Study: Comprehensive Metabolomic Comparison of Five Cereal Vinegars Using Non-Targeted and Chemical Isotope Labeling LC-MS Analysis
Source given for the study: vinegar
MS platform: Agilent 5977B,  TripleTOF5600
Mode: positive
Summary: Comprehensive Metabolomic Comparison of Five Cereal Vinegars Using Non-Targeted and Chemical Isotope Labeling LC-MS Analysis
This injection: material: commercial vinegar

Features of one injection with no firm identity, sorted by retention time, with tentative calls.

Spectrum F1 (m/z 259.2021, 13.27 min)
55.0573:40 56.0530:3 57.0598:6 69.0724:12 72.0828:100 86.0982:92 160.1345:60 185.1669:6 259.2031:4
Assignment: The ion is C13H27N2O3+. Possibly formed in the source. Some main peaks are unassigned, so the spectrum may be mixed.

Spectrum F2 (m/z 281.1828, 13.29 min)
123.0781:29[C6H12NaO+ (C7H14N2O2 lost)] 149.0206:52 152.1046:28[C7H15NNaO+ (C6H11NO2 lost)] 168.0778:19 179.0025:20 235.1478:17 248.9912:21 263.0597:18 265.0195:70 281.1816:100[C13H26N2NaO3+ precursor]
Assignment: Ion C13H26N2NaO3+, likely [M+Na]+ of C13H26N2O3; structure open. Class: Carboxylic acids and derivatives. Another ion of the same compound would help confirm this. (p = 0.91)

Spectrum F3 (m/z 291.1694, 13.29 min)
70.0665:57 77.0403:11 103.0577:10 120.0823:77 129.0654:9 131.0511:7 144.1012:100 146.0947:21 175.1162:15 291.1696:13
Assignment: Best ion formula, uncertain: C16H23N2O3+. Another ion of the same compound would help confirm this.

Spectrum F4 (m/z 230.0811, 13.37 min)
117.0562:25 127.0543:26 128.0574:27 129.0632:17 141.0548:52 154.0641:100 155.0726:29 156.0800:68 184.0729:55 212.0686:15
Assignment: Losses from the precursor: C2H2O3 to 156.0800. Small ions: 127.0543 C10H7+. No formula scored well. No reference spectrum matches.

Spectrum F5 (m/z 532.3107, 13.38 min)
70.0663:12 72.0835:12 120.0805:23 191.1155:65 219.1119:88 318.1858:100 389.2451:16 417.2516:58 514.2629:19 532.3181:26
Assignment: Small ions: 120.0805 C8H10N+, 70.0663 C4H8N+. Often a marker: 120.0805 (phenylalanine immonium); isomers are possible. No formula scored well. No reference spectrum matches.

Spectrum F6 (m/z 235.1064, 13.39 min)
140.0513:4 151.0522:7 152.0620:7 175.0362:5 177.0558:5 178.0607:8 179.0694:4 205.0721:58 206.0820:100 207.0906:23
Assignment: Candidate ion formulas, none certain: C12H15N2O3+ (score 0.72, explains 63%). Top candidate: [M+H]+ of C12H14N2O3. Under C12H15N2O3+: main product ions: 206.0820 C11H12NO3+, 179.0694 C10H11O3+, 177.0558 C10H9O3+. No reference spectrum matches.

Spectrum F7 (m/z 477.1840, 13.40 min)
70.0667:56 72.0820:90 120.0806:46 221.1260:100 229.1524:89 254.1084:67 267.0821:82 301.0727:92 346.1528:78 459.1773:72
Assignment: Losses from the precursor: H2O to 459.1773. Small ions: 120.0806 C8H10N+, 72.0820 C4H10N+. Often a marker: 120.0806 (phenylalanine immonium); isomers are possible. No formula scored well. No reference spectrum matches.

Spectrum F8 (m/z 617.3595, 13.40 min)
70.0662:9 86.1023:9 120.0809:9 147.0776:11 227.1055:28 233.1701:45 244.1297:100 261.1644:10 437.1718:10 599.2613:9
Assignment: Small ions: 120.0809 C8H10N+, 70.0662 C4H8N+. No formula scored well. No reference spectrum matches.
